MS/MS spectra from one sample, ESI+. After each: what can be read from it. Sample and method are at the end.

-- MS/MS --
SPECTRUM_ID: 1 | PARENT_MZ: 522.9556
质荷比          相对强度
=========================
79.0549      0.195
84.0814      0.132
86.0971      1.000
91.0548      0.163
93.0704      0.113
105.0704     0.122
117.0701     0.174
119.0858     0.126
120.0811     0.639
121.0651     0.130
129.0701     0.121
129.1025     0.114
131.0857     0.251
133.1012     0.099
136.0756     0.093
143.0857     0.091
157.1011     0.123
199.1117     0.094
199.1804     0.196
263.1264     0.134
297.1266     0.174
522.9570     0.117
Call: Small ions: 157.1011 C12H13+, 143.0857 C11H11+, 136.0756 C8H10NO+, 133.1012 C10H13+, 131.0857 C10H11+, 129.0701 C10H9+, 121.0651 C8H9O+, 119.0858 C9H11+, 117.0701 C9H9+, 105.0704 C8H9+, 93.0704 C7H9+, 91.0548 C7H7+, 86.0971 C5H12N+. It comes off at 5.6 min.

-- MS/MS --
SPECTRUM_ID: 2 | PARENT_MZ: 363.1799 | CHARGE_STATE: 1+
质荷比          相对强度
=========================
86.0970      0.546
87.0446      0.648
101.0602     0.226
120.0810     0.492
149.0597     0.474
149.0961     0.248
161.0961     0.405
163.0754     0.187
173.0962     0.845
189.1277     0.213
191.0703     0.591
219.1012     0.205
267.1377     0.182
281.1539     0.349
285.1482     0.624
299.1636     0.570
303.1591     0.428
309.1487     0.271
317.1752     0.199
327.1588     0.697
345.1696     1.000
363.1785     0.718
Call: Losses from the precursor: H2O to 345.1696, 2 H2O to 327.1588, C2H4O2 to 303.1591, CH2O2 + H2O to 299.1636. Small ions: 161.0961 C11H13O+, 149.0961 C10H13O+, 101.0602 C5H9O2+, 87.0446 C4H7O2+, 86.0970 C5H12N+. It comes off at 5.5 min.

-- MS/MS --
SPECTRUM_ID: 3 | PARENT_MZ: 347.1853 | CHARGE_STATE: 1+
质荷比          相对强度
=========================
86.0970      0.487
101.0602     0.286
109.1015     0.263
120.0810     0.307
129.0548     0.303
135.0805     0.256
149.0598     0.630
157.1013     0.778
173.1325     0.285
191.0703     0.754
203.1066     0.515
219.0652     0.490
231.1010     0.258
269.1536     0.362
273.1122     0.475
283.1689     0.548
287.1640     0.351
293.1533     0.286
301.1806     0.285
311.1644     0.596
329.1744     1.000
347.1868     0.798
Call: Losses from the precursor: 2 H2O to 311.1644, 3 H2O to 293.1533, C2H4O2 to 287.1640, CH2O2 + H2O to 283.1689. Small ions: 173.1325 C13H17+, 157.1013 C12H13+, 135.0805 C9H11O+, 129.0548 C6H9O3+, 109.1015 C8H13+, 101.0602 C5H9O2+, 86.0970 C5H12N+. It comes off at 5.5 min.

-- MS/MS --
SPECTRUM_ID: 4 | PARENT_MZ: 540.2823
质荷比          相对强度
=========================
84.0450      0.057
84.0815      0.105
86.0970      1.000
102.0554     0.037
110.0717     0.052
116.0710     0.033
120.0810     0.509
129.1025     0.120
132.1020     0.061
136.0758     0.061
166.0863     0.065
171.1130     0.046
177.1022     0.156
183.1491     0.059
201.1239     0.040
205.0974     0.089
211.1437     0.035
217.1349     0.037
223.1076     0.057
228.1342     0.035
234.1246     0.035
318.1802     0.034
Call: Small ions: 136.0758 C8H10NO+, 132.1020 C6H14NO2+, 110.0717 C5H8N3+, 86.0970 C5H12N+, 84.0450 C4H6NO+. It comes off at 5.8 min.

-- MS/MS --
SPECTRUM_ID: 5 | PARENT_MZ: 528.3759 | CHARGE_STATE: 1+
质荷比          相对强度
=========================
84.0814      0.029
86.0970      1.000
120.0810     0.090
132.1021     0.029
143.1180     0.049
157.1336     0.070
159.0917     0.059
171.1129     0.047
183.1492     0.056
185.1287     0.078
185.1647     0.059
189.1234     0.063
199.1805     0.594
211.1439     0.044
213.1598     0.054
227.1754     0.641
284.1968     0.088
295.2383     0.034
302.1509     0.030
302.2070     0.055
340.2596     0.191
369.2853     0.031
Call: Tentatively CC(C)CC(N)C(=O)NC(C(=O)NC(C)C(=O)NC(CC(C)C)C(=O)NC(CC(C)C)C(=O)O)C(C)C or a related isomer (C26H49N5O6, [M+H]+). Confidence 0.50. It comes off at 5.7 min.
Peak formulas, by exact mass: 340.2596 = C18H34N3O3+; 302.2070 = C14H28N3O4+; 284.1968 = C14H26N3O3+; 227.1754 = C12H23N2O2+; 213.1598 = C11H21N2O2+; 211.1439 = C11H19N2O2+; 199.1805 = C11H23N2O+; 189.1234 = C8H17N2O3+; 185.1647 = C10H21N2O+; 185.1287 = C9H17N2O2+; 183.1492 = C10H19N2O+; 171.1129 = C8H15N2O2+; 159.0917 = C10H11N2+; 157.1336 = C8H17N2O+; 143.1180 = C7H15N2O+; 86.0970 = C5H12N+

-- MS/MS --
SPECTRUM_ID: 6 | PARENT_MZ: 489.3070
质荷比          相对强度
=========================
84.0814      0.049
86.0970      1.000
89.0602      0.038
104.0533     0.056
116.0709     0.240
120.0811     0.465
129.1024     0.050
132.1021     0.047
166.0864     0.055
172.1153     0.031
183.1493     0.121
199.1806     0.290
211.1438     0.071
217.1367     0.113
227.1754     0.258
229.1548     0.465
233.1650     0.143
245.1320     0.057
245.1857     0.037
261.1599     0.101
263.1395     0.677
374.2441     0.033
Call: C26H41N4O5+; most likely C26H40N4O5 as [M+H]+. No structure assigned. This scan alone may not settle the call. Confidence 0.74. It comes off at 5.6 min.
Peak formulas, by exact mass: 263.1395 = C14H19N2O3+; 261.1599 = C15H21N2O2+; 245.1320 = C19H17+; 233.1650 = C14H21N2O+; 229.1548 = C11H21N2O3+; 227.1754 = C12H23N2O2+; 211.1438 = C11H19N2O2+; 199.1806 = C11H23N2O+; 183.1493 = C10H19N2O+; 166.0864 = C9H12NO2+; 132.1021 = C6H14NO2+; 116.0709 = C5H10NO2+; 86.0970 = C5H12N+; 84.0814 = C5H10N+

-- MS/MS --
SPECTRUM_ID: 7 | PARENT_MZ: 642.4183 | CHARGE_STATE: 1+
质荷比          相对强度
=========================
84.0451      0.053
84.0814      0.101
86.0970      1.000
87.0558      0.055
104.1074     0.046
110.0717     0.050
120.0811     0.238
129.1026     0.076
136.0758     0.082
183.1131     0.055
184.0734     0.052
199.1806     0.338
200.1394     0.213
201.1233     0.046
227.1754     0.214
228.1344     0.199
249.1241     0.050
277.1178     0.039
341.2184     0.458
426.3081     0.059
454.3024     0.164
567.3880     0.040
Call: Small ions: 136.0758 C8H10NO+, 87.0558 C3H7N2O+, 86.0970 C5H12N+, 84.0814 C5H10N+. It comes off at 5.6 min.

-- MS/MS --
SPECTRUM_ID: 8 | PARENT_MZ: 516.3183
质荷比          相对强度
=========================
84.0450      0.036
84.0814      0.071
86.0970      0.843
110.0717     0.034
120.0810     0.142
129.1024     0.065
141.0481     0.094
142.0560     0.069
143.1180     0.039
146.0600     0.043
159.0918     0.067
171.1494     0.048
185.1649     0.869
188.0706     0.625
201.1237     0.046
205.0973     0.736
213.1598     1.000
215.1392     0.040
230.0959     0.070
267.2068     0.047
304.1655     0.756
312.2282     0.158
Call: Small ions: 159.0918 C10H11N2+, 86.0970 C5H12N+, 84.0814 C5H10N+. It comes off at 5.5 min.

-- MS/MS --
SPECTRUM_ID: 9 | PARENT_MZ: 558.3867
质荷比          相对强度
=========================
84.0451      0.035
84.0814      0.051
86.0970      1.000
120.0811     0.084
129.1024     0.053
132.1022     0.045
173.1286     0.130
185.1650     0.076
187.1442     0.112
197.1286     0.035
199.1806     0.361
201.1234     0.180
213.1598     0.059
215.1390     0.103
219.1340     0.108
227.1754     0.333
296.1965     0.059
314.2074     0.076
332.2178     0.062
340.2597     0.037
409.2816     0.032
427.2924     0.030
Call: Tentatively CCC(C)C(NC(=O)C(N)CC(C)C)C(=O)NC(CO)C(=O)NC(CC(C)C)C(=O)NC(CC(C)C)C(=O)O or a related isomer (C27H51N5O7, [M+H]+). Confidence 0.51. It comes off at 5.6 min.
Peak formulas, by exact mass: 332.2178 = C15H30N3O5+; 314.2074 = C15H28N3O4+; 296.1965 = C15H26N3O3+; 227.1754 = C12H23N2O2+; 219.1340 = C9H19N2O4+; 215.1390 = C10H19N2O3+; 213.1598 = C11H21N2O2+; 201.1234 = C9H17N2O3+; 199.1806 = C11H23N2O+; 187.1442 = C9H19N2O2+; 185.1650 = C10H21N2O+; 173.1286 = C8H17N2O2+; 132.1022 = C6H14NO2+; 86.0970 = C5H12N+; 84.0814 = C5H10N+

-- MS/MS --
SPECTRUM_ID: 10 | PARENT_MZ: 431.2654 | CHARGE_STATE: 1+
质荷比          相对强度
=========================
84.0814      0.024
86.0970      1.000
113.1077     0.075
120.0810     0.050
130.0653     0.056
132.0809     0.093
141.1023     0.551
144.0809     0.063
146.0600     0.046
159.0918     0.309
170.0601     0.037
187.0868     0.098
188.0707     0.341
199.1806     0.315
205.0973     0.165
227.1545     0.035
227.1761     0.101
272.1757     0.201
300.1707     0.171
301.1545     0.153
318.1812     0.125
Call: C23H35N4O4+; most likely C23H34N4O4 as [M+H]+. No structure assigned. Class: Polypeptides. Confidence 0.92. It comes off at 5.6 min.
Peak formulas, by exact mass: 318.1812 = C17H24N3O3+; 301.1545 = C17H21N2O3+; 300.1707 = C17H22N3O2+; 272.1757 = C16H22N3O+; 227.1761 = C12H23N2O2+; 205.0973 = C11H13N2O2+; 199.1806 = C11H23N2O+; 188.0707 = C11H10NO2+; 187.0868 = C11H11N2O+; 159.0918 = C10H11N2+; 146.0600 = C9H8NO+; 144.0809 = C10H10N+; 141.1023 = C7H13N2O+; 132.0809 = C9H10N+; 130.0653 = C9H8N+; 113.1077 = C6H13N2+; 86.0970 = C5H12N+
Possible structures for C23H34N4O4 [M+H]+ (probability): CC(C)CC(N)C(=O)NC(CC(C)C)C(=O)NC(Cc1c[nH]c2ccccc12)C(=O)O (0.17); CCC(C)C(N)C(=O)NC(CC(C)C)C(=O)NC(Cc1c[nH]c2ccccc12)C(=O)O (0.12); CCC(C)C(NC(=O)C(N)CC(C)C)C(=O)NC(Cc1c[nH]c2ccccc12)C(=O)O (0.10); CCC(C)C(N)C(=O)NC(C(=O)NC(Cc1c[nH]c2ccccc12)C(=O)O)C(C)CC (0.08); something else (0.53)

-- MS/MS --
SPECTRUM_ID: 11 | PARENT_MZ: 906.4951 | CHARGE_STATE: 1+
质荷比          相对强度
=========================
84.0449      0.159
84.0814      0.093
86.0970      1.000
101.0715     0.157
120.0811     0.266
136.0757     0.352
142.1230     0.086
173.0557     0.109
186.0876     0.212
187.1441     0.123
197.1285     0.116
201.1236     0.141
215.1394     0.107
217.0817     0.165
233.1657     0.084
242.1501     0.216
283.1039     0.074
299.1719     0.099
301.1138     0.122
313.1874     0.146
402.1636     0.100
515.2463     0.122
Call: Small ions: 173.0557 C6H9N2O4+, 142.1230 C8H16NO+, 136.0757 C8H10NO+, 101.0715 C4H9N2O+, 86.0970 C5H12N+, 84.0814 C5H10N+, 84.0449 C4H6NO+. It comes off at 5.6 min.

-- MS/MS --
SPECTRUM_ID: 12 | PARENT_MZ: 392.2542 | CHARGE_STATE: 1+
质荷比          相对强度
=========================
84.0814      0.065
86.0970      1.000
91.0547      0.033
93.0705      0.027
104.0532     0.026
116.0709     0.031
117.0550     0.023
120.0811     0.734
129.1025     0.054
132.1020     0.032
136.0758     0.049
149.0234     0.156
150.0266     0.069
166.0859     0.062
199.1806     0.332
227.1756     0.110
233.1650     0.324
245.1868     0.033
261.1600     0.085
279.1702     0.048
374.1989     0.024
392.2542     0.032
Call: Tentatively Leu-Phe-Ile, CCC(C)C(NC(=O)C(Cc1ccccc1)NC(=O)C(N)CC(C)C)C(=O)O or a related isomer (C21H33N3O4, [M+H]+). Confidence 0.53. It comes off at 5.6 min.
Peak formulas, by exact mass: 392.2542 = C21H34N3O4+ (precursor); 279.1702 = C15H23N2O3+; 261.1600 = C15H21N2O2+; 233.1650 = C14H21N2O+; 227.1756 = C12H23N2O2+; 199.1806 = C11H23N2O+; 166.0859 = C9H12NO2+; 149.0234 = C8H5O3+; 136.0758 = C8H10NO+; 86.0970 = C5H12N+; 84.0814 = C5H10N+
Possible structures for C21H33N3O4 [M+H]+ (probability): Ile-Phe-Ile, CCC(C)C(N)C(=O)NC(Cc1ccccc1)C(=O)NC(C(=O)O)C(C)CC (0.09); Leu-Phe-Ile, CCC(C)C(NC(=O)C(Cc1ccccc1)NC(=O)C(N)CC(C)C)C(=O)O (0.07); Leu-Phe-Leu, CC(C)CC(N)C(=O)NC(Cc1ccccc1)C(=O)NC(CC(C)C)C(=O)O (0.05); Ile-Phe-Leu, CCC(C)C(N)C(=O)NC(Cc1ccccc1)C(=O)NC(CC(C)C)C(=O)O (0.03); something else (0.76)

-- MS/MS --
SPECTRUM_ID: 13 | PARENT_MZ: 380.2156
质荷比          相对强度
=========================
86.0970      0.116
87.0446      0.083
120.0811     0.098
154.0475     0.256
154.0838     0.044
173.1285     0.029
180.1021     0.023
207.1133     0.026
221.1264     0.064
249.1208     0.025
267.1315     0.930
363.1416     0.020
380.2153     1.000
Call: C17H31N3NaO5+; most likely C17H31N3O5 as [M+Na]+. No structure assigned. Confidence 0.79. It comes off at 5.5 min.
Peak formulas, by exact mass: 380.2153 = C17H31N3NaO5+ (precursor); 267.1315 = C11H20N2NaO4+; 221.1264 = C10H18N2NaO2+; 154.0838 = C6H13NNaO2+; 154.0475 = C5H9NNaO3+; 87.0446 = C4H7O2+; 86.0970 = C5H12N+

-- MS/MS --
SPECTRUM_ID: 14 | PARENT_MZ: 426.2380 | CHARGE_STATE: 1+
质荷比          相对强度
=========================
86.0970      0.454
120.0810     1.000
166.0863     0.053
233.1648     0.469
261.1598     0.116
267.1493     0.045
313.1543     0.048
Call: Tentatively Leu-Phe-Phe, CC(C)CC(N)C(=O)NC(Cc1ccccc1)C(=O)NC(Cc1ccccc1)C(=O)O or a related isomer (C24H31N3O4, [M+H]+). Class: Polypeptides. Confidence 0.53. It comes off at 5.8 min.
Peak formulas, by exact mass: 313.1543 = C18H21N2O3+; 267.1493 = C17H19N2O+; 261.1598 = C15H21N2O2+; 233.1648 = C14H21N2O+; 166.0863 = C9H12NO2+; 86.0970 = C5H12N+
Possible structures for C24H31N3O4 [M+H]+ (probability): Phe-Leu-Phe, CC(C)CC(NC(=O)C(N)Cc1ccccc1)C(=O)NC(Cc1ccccc1)C(=O)O (0.25); Leu-Phe-Phe, CC(C)CC(N)C(=O)NC(Cc1ccccc1)C(=O)NC(Cc1ccccc1)C(=O)O (0.14); Phe-Phe-Leu, CC(C)CC(NC(=O)C(Cc1ccccc1)NC(=O)C(N)Cc1ccccc1)C(=O)O (0.04); Phe-Ile-Phe, CCC(C)C(NC(=O)C(N)Cc1ccccc1)C(=O)NC(Cc1ccccc1)C(=O)O (0.03); something else (0.54)

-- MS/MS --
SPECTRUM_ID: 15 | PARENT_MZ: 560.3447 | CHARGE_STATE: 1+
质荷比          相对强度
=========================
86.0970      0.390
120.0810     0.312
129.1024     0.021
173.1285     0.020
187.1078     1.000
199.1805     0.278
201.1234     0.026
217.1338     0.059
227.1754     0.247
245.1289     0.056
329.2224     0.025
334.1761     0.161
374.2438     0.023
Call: C29H46N5O6+; most likely C29H45N5O6 as [M+H]+. No structure assigned. Class: Polypeptides. This scan alone may not settle the call. Confidence 0.84. It comes off at 5.5 min.
Peak formulas, by exact mass: 334.1761 = C17H24N3O4+; 245.1289 = C14H17N2O2+; 227.1754 = C12H23N2O2+; 217.1338 = C13H17N2O+; 199.1805 = C11H23N2O+; 187.1078 = C8H15N2O3+; 86.0970 = C5H12N+

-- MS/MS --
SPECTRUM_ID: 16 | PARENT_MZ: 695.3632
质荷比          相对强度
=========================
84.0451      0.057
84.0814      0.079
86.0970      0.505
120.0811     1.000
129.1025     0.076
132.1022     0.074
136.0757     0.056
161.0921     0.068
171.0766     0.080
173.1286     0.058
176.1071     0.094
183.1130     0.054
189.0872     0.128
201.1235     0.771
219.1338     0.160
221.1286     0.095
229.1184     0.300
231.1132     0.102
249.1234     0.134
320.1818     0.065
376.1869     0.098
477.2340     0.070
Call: Small ions: 173.1286 C8H17N2O2+, 171.0766 C7H11N2O3+, 161.0921 C6H13N2O3+, 136.0757 C8H10NO+, 132.1022 C6H14NO2+, 86.0970 C5H12N+, 84.0814 C5H10N+. It comes off at 5.7 min.

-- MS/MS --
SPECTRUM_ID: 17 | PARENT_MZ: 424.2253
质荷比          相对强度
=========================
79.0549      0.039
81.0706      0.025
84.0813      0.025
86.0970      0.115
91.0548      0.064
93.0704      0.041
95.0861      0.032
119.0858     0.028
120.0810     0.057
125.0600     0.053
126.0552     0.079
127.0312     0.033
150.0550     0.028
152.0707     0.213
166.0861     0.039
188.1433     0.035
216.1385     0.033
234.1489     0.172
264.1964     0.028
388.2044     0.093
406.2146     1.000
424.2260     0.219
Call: C23H35ClNO4+; most likely C23H34ClNO4 as [M+H]+. No structure assigned. Confidence 0.89. It comes off at 5.6 min.
Peak formulas, by exact mass: 424.2260 = C23H35ClNO4+ (precursor); 406.2146 = C23H33ClNO3+ (loss of H2O); 388.2044 = C23H31ClNO2+ (loss of 2 H2O); 234.1489 = C14H20NO2+; 152.0707 = C8H10NO2+; 126.0552 = C6H8NO2+; 125.0600 = C7H9O2+; 93.0704 = C7H9+; 91.0548 = C7H7+; 86.0970 = C5H12N+

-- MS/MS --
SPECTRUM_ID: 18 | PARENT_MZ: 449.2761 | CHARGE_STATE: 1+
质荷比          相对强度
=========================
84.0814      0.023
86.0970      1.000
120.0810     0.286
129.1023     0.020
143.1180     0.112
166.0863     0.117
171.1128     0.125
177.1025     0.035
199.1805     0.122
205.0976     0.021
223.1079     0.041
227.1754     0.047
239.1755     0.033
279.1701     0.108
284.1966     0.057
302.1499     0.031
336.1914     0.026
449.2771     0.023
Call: Tentatively CC(C)CC(N)C(=O)NC(CC(C)C)C(=O)NCC(=O)NC(Cc1ccccc1)C(=O)O or a related isomer (C23H36N4O5, [M+H]+). Confidence 0.52. It comes off at 5.5 min.
Peak formulas, by exact mass: 449.2771 = C23H37N4O5+ (precursor); 284.1966 = C14H26N3O3+; 279.1701 = C15H23N2O3+; 227.1754 = C12H23N2O2+; 223.1079 = C11H15N2O3+; 199.1805 = C11H23N2O+; 171.1128 = C8H15N2O2+; 166.0863 = C9H12NO2+; 143.1180 = C7H15N2O+; 86.0970 = C5H12N+

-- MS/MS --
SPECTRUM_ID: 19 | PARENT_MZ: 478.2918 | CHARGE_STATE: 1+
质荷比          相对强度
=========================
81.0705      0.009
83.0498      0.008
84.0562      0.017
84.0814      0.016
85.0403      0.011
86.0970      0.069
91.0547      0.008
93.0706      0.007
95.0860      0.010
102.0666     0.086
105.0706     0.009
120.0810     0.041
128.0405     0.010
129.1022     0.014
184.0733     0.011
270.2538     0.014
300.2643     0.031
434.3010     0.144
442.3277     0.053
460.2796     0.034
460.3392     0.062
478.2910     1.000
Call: Ion formula probably C25H40N3O6+. This scan alone may not settle the call. Confidence 0.66. It comes off at 5.7 min.
Peak formulas, by exact mass: 478.2910 = C25H40N3O6+ (precursor); 434.3010 = C24H40N3O4+ (loss of CO2); 300.2643 = C16H34N3O2+; 270.2538 = C15H32N3O+; 105.0706 = C8H9+; 102.0666 = C3H8N3O+; 95.0860 = C7H11+; 93.0706 = C7H9+; 91.0547 = C7H7+; 86.0970 = C5H12N+; 85.0403 = C3H5N2O+; 84.0814 = C5H10N+; 84.0562 = C3H6N3+; 83.0498 = C5H7O+; 81.0705 = C6H9+

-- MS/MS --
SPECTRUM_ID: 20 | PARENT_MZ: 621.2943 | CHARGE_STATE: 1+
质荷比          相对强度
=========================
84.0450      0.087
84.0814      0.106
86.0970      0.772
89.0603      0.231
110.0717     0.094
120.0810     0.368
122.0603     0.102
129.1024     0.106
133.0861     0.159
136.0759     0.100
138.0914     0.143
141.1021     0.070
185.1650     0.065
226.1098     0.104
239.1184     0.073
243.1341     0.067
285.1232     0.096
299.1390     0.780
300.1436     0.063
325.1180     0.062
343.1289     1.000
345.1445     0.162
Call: C33H41N4O8+; most likely C33H40N4O8 as [M+H]+. No structure assigned. Class: Tetrapyrroles and derivatives. Confidence 0.88. It comes off at 5.9 min.
Peak formulas, by exact mass: 345.1445 = C18H21N2O5+; 343.1289 = C18H19N2O5+; 325.1180 = C18H17N2O4+; 299.1390 = C17H19N2O3+; 285.1232 = C16H17N2O3+; 243.1341 = C11H19N2O4+; 239.1184 = C15H15N2O+; 226.1098 = C14H14N2O+•; 185.1650 = C10H21N2O+; 141.1021 = C7H13N2O+; 138.0914 = C8H12NO+; 136.0759 = C8H10NO+; 122.0603 = C7H8NO+; 110.0717 = C5H8N3+; 86.0970 = C5H12N+; 84.0814 = C5H10N+; 84.0450 = C4H6NO+
Possible structures for C33H40N4O8 [M+H]+ (probability): C=CC1=C(C)C(=O)NC1(O)Cc1[nH]c(Cc2[nH]c3c(c2C)C(=O)CC3=C2NC(C(=O)O)C(C)C2CCC(=O)O)c(CC)c1CO (0.14); C=CC1=C(C)C(=O)NC1(O)Cc1[nH]c(Cc2[nH]c3c(c2C)C(=O)CC3=C2NC(CC(=O)O)C(C)C2CC(=O)O)c(CC)c1CO (0.04); something else (0.82)

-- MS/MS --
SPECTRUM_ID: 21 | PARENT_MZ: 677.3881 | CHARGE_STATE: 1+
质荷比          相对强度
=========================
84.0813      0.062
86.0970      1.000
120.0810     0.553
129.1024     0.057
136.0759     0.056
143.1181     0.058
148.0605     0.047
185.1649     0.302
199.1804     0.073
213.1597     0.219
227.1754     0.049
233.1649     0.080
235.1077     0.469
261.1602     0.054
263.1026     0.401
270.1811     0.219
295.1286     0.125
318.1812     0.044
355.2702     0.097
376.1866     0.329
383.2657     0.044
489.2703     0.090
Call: Small ions: 143.1181 C7H15N2O+, 136.0759 C8H10NO+, 86.0970 C5H12N+, 84.0813 C5H10N+. It comes off at 5.6 min.

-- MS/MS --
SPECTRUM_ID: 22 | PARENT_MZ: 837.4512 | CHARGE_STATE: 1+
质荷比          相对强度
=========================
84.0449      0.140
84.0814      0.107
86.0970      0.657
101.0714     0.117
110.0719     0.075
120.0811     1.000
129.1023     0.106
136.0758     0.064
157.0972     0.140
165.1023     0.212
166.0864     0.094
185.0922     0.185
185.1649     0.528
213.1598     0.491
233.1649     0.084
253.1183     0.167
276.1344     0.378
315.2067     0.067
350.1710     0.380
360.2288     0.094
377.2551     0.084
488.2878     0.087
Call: Small ions: 165.1023 C9H13N2O+, 157.0972 C7H13N2O2+, 136.0758 C8H10NO+, 110.0719 C5H8N3+, 101.0714 C4H9N2O+, 86.0970 C5H12N+, 84.0814 C5H10N+, 84.0449 C4H6NO+. It comes off at 5.8 min.

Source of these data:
Species named by the depositors: Lingulodinium
Mass spectrometer: Q Exactive
Sample: method: positive mode; setting: coastal pier, red tide bloom; material: seawater dissolved organic matter (PPL extracted)
Title: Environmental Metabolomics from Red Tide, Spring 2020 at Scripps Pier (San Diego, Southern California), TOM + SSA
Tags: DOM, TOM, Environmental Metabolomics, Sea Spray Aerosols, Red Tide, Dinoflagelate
